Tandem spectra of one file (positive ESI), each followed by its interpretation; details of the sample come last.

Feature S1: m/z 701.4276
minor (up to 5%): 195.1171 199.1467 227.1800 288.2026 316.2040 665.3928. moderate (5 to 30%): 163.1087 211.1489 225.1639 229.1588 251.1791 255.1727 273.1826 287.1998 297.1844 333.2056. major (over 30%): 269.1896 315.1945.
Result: Best ion formula, uncertain: C40H61O10+. Eluted at 303 s.
Annotated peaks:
333.2056 = C20H29O4+
315.1945 = C20H27O3+
297.1844 = C20H25O2+
287.1998 = C19H27O2+
273.1826 = C18H25O2+
269.1896 = C19H25O+
255.1727 = C18H23O+
251.1791 = C19H23+

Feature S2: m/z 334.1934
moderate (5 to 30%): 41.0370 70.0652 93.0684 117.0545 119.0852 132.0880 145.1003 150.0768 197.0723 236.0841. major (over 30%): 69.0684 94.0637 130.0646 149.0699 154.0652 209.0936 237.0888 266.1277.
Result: Losses from the precursor: C5H8 to 266.1277. Formula candidates: C21H24N3O+, score 0.76. Top candidate: [M+H]+ of C21H23N3O. Under C21H24N3O+: fragment formulas: 266.1277 C16H16N3O+, 209.0936 C15H13O+, 149.0699 C8H9N2O+, 145.1003 C11H13+, 130.0646 C9H8N+, 119.0852 C9H11+, 94.0637 C6H8N+, 93.0684 C7H9+, 70.0652 C4H8N+, 69.0684 C5H9+. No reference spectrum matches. Eluted at 304 s.

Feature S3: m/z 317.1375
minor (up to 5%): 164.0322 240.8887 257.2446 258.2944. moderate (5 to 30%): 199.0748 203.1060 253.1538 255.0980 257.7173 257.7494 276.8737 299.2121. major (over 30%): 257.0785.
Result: Best ion formula, uncertain: C16H22NaO5+. A better scan would help confirm this. Eluted at 312 s.

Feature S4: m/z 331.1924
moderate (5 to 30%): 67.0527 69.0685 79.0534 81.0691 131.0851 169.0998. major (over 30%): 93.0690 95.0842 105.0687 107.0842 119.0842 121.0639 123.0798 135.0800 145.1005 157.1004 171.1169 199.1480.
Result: The ion is C20H27O4+. Eluted at 313 s.
Annotated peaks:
169.0998 = C13H13+
157.1004 = C12H13+
145.1005 = C11H13+
135.0800 = C9H11O+
131.0851 = C10H11+
123.0798 = C8H11O+
121.0639 = C8H9O+
119.0842 = C9H11+
107.0842 = C8H11+
105.0687 = C8H9+
95.0842 = C7H11+
93.0690 = C7H9+
81.0691 = C6H9+
79.0534 = C6H7+
69.0685 = C5H9+
67.0527 = C5H7+

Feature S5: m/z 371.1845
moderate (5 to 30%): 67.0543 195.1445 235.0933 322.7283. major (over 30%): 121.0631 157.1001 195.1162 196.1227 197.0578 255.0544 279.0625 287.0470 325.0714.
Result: Best ion formula, uncertain: C20H28NaO5+. Eluted at 316 s.
Annotated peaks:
197.0578 = C13H9O2+
196.1227 = C15H16+•
195.1162 = C15H15+
157.1001 = C12H13+
121.0631 = C8H9O+
67.0543 = C5H7+

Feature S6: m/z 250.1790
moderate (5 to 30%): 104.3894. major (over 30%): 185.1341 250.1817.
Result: The ion is C13H25NNaO2+. Another ion of the same compound would help confirm this. Much of the strong signal is not assigned to this ion. Eluted at 324 s.

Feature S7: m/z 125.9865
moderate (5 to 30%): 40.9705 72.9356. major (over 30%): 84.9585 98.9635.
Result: Reads as inorganic or metal-containing ion. Eluted at 325 s.

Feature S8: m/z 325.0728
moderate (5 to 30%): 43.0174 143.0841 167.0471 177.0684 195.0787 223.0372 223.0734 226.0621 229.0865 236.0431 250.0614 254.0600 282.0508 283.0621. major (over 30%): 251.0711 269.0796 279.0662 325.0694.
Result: Best ion formula, uncertain: C18H13O6+. Eluted at 328 s.

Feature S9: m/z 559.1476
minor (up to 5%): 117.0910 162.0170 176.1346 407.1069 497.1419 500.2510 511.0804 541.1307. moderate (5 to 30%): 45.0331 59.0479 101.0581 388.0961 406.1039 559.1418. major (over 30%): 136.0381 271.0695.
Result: Low-mass fragments fit 59.0479 C3H7O+, 45.0331 C2H5O+. Formula: undetermined. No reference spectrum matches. Eluted at 328 s.

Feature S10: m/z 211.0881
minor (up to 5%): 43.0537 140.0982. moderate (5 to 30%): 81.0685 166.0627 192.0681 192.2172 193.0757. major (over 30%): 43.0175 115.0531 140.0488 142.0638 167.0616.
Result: C13H11N2O+; most likely C13H10N2O as [M+H]+. No structure assigned. Eluted at 329 s.
Chance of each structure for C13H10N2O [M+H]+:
0.16 1-(1H-perimidin-2-yl)ethanone, CC(=O)C1=Nc2cccc3cccc(c23)N1
0.11 1-acetyl beta carboline, CC(=O)c1nccc2c1[nH]c1ccccc12
0.73 not listed
Annotated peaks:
193.0757 = C13H9N2+
142.0638 = C10H8N+
140.0488 = C10H6N+
115.0531 = C9H7+
43.0175 = C2H3O+

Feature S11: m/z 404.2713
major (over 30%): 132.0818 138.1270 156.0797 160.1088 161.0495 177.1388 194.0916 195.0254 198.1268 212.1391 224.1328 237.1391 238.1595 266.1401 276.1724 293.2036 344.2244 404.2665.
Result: Low-mass fragments fit 156.0797 C11H10N+, 138.1270 C9H16N+. Formula: undetermined. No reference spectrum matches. Eluted at 331 s.

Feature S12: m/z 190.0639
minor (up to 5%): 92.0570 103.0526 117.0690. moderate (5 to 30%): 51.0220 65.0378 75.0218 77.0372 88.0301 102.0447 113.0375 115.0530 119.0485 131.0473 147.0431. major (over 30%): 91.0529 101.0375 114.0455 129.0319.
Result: Low-mass fragments fit 65.0378 C5H5+, 51.0220 C4H3+. Formula candidates: C7H13NO3P+, score 0.31. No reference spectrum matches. Eluted at 334 s.

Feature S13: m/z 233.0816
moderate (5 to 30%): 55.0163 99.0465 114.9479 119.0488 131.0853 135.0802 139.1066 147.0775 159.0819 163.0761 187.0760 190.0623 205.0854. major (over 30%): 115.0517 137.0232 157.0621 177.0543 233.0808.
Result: Best ion formula, uncertain: C13H13O4+. Eluted at 342 s.

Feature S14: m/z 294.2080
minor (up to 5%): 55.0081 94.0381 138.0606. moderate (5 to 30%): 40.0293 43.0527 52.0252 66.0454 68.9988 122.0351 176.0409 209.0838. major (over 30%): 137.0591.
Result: The ion is C17H28NO3+. Likely class: Phenols. A better scan would help confirm this. Eluted at 373 s.
Annotated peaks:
137.0591 = C8H9O2+
122.0351 = C7H6O2+•

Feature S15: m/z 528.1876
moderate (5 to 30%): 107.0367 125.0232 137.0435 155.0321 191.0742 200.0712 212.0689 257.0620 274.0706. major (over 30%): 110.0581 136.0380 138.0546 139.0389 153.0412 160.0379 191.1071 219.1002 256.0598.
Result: Low-mass fragments fit 139.0389 C7H7O3+, 138.0546 C7H8NO2+, 125.0232 C6H5O3+. Formula: undetermined. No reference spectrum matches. Eluted at 373 s.

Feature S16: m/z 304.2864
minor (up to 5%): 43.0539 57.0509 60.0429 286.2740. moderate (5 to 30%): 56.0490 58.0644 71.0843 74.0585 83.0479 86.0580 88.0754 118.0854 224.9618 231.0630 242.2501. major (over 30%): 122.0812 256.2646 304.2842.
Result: The ion is C17H38NO3+. Eluted at 375 s.
Annotated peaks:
304.2842 = precursor
122.0812 = C4H12NO3+
118.0854 = C5H12NO2+
88.0754 = C4H10NO+
83.0479 = C5H7O+
74.0585 = C3H8NO+
71.0843 = C5H11+
58.0644 = C3H8N+
56.0490 = C3H6N+

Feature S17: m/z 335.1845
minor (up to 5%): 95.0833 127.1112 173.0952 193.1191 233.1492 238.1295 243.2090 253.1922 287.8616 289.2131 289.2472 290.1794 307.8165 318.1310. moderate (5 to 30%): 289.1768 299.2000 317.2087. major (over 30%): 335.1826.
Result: Best ion formula, uncertain: C17H28NaO5+. A better scan would help confirm this. Eluted at 380 s.

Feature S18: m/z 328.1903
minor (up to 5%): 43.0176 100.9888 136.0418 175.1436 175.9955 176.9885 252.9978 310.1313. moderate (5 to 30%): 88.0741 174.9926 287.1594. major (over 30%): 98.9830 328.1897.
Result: Low-mass fragments fit 88.0741 C4H10NO+, 43.0176 C2H3O+. Formula candidates: C13H31NO6P+, score 0.09. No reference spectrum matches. Eluted at 380 s.

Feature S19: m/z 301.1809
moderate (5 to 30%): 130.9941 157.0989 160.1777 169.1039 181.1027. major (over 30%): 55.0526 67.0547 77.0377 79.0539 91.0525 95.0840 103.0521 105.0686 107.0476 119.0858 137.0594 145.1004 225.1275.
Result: C19H25O3+; most likely C19H24O3 as [M+H]+. No structure assigned. Eluted at 384 s.
Chance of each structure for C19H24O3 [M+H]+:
0.32 19-oxo-androst-4-ene-3,17-dione, CC12CCC3C(CCC4=CC(=O)CCC43C=O)C1CCC2=O
0.08 Prallethrin, C#CCC1=C(C)C(OC(=O)C2C(C=C(C)C)C2(C)C)CC1=O
0.08 Androst-4-ene-3, 6, 17-trione, CC12CCC3C(CC(=O)C4=CC(=O)CCC43C)C1CCC2=O
0.52 not listed
Annotated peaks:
145.1004 = C11H13+
137.0594 = C8H9O2+
107.0476 = C7H7O+
105.0686 = C8H9+
95.0840 = C7H11+
79.0539 = C6H7+
77.0377 = C6H5+
67.0547 = C5H7+

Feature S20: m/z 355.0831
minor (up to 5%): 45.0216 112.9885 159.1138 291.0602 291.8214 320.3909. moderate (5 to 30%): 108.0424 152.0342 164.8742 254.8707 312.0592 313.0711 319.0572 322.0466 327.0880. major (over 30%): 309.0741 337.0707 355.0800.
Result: The ion is C19H15O7+. Eluted at 387 s.

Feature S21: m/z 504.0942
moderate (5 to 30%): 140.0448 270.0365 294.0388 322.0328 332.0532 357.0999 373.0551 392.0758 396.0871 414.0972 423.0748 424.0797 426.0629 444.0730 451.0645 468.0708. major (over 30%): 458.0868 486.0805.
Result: Formula candidates: C14H22N3O17+, score 0.11. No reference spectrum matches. Eluted at 395 s.

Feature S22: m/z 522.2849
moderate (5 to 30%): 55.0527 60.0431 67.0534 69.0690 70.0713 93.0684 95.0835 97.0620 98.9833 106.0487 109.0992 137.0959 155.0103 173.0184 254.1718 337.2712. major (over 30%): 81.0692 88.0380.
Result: A weak lead: LPS 18:2, C24H44NO9P, [M+H]+. Eluted at 398 s.
Annotated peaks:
337.2712 = C21H37O3+
254.1718 = C14H24NO3+
137.0959 = C9H13O+
106.0487 = C3H8NO3+
98.9833 = H4O4P+
93.0684 = C7H9+
88.0380 = C3H6NO2+
81.0692 = C6H9+
69.0690 = C5H9+
67.0534 = C5H7+
60.0431 = C2H6NO+

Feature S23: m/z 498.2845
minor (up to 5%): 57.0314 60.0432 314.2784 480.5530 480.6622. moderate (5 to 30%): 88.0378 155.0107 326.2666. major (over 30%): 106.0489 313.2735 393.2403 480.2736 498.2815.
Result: The ion is C22H45NO9P+. A better scan would help confirm this. Eluted at 408 s.

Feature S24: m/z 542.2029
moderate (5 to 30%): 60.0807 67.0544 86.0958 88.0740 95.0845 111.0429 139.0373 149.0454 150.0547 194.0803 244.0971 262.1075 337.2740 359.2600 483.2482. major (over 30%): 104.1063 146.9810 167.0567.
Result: Low-mass fragments fit 104.1063 C5H14NO+, 95.0845 C7H11+, 88.0740 C4H10NO+, 86.0958 C5H12N+, 67.0544 C5H7+, 60.0807 C3H10N+. Formula: undetermined. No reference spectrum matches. Eluted at 412 s.

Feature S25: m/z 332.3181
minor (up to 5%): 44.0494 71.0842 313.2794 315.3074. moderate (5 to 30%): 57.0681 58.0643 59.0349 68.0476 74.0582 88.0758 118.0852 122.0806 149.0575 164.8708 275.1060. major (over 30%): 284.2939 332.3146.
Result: Best ion formula, uncertain: C19H42NO3+. Eluted at 420 s.
Annotated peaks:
332.3146 = precursor
284.2939 = C18H38NO+
122.0806 = C4H12NO3+
118.0852 = C5H12NO2+
88.0758 = C4H10NO+
71.0842 = C5H11+
58.0643 = C3H8N+
44.0494 = C2H6N+

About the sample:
Organism or sample type: Aspergillus parvulus
Acquired on: 6545 Q-TOF LC/MS
This injection: setting: agar plate screening; medium: potato dextrose agar; strain: IBT 22039
Title: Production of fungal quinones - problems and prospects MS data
